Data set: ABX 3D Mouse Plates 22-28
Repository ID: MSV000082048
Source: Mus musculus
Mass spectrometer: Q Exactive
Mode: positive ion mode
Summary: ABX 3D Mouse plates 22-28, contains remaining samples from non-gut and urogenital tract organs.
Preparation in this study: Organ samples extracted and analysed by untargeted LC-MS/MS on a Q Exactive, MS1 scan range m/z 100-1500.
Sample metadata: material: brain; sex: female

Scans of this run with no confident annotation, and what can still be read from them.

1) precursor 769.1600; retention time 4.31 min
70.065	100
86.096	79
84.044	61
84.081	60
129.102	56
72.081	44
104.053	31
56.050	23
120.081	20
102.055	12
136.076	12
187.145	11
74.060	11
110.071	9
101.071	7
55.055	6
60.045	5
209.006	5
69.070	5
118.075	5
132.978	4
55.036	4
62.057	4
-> Fragments with one fitting formula: 86.096 C5H12N+, 84.044 C4H6NO+, 70.065 C4H8N+.

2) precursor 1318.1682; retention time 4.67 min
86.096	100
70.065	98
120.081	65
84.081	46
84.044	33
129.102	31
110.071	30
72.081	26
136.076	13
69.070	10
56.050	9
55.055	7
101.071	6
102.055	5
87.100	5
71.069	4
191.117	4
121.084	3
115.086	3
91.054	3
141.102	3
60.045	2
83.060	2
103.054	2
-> Fragments with one fitting formula: 120.081 C8H10N+, 86.096 C5H12N+, 70.065 C4H8N+.

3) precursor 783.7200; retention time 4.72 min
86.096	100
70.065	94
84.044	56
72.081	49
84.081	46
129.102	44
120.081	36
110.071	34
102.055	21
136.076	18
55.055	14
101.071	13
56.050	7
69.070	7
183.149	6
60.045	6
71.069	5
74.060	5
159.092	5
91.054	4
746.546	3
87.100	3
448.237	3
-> Fragments with one fitting formula: 86.096 C5H12N+, 84.044 C4H6NO+, 70.065 C4H8N+.

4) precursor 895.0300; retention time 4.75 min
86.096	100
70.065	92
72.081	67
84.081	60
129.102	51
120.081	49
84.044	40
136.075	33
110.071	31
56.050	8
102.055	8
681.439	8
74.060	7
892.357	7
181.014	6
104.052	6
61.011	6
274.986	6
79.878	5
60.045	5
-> Fragments with one fitting formula: 86.096 C5H12N+, 72.081 C4H10N+, 70.065 C4H8N+.

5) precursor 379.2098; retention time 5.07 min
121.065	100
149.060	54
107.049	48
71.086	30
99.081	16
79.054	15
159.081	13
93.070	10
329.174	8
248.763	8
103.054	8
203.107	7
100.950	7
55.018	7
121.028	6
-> Fragments with one fitting formula: 121.065 C8H9O+, 107.049 C7H7O+, 71.086 C5H11+.

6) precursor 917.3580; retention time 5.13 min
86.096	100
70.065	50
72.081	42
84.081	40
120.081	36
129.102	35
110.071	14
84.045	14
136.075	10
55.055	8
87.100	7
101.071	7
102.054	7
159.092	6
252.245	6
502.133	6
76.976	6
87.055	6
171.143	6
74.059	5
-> Fragments with one fitting formula: 86.096 C5H12N+, 72.081 C4H10N+, 70.065 C4H8N+.

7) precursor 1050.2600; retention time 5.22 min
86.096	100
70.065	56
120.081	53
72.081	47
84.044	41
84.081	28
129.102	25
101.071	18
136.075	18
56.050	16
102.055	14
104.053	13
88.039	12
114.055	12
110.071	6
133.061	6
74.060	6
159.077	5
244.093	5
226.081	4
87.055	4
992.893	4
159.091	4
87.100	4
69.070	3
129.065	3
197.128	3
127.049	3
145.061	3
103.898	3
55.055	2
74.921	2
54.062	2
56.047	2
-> Fragments with one fitting formula: 120.081 C8H10N+, 86.096 C5H12N+, 70.065 C4H8N+.

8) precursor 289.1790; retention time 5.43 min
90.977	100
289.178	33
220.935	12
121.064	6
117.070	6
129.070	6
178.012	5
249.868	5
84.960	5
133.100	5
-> Ion formula C18H25O3+; adduct and structure open. This scan alone may not settle the call. Much of the strong signal is not assigned to this ion.
